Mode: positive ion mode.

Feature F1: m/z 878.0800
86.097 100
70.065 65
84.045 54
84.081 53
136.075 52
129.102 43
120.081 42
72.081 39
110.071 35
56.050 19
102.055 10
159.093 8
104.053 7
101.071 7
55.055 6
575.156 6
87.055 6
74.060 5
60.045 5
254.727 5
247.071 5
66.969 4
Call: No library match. Formula: undetermined. Fragments with one fitting formula: 136.075 C8H10NO+, 129.102 C6H13N2O+, 120.081 C8H10N+, 110.071 C5H8N3+, 102.055 C4H8NO2+, 101.071 C4H9N2O+, 87.055 C3H7N2O+, 86.097 C5H12N+, 84.081 C5H10N+, 84.045 C4H6NO+, 74.060 C3H8NO+, 72.081 C4H10N+, 70.065 C4H8N+, 60.045 C2H6NO+, 56.050 C3H6N+, 55.055 C4H7+. Often a marker: 136.075 (tyrosine immonium), 120.081 (phenylalanine immonium), 110.071 (histidine immonium); isomers are possible. Retention time: 270 s.

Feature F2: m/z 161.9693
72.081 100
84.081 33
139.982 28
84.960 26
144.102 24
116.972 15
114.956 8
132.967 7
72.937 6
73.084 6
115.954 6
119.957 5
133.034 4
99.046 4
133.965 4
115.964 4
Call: Likely inorganic or metal-containing ion. This scan alone may not settle the call. Estimated probability 0.68. Retention time: 12 s.

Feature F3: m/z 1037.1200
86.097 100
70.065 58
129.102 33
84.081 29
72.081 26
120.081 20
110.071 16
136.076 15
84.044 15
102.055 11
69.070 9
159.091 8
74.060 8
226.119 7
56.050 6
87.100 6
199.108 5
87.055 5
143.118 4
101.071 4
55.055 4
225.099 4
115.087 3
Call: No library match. Formula: undetermined. Fragments with one fitting formula: 159.091 C10H11N2+, 136.076 C8H10NO+, 129.102 C6H13N2O+, 120.081 C8H10N+, 110.071 C5H8N3+, 102.055 C4H8NO2+, 86.097 C5H12N+, 84.081 C5H10N+, 84.044 C4H6NO+, 74.060 C3H8NO+, 72.081 C4H10N+, 70.065 C4H8N+, 69.070 C5H9+, 56.050 C3H6N+. Often a marker: 120.081 (phenylalanine immonium), 110.071 (histidine immonium), 86.097 (leucine or isoleucine immonium); isomers are possible. Retention time: 268 s.

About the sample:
Organism: Mus musculus
Mass spectrometer: Q Exactive
Preparation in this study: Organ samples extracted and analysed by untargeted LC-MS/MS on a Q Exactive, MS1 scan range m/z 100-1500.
Material: brain
Sex: female
Project: ABX 3D Mouse Plates 22-28
Repository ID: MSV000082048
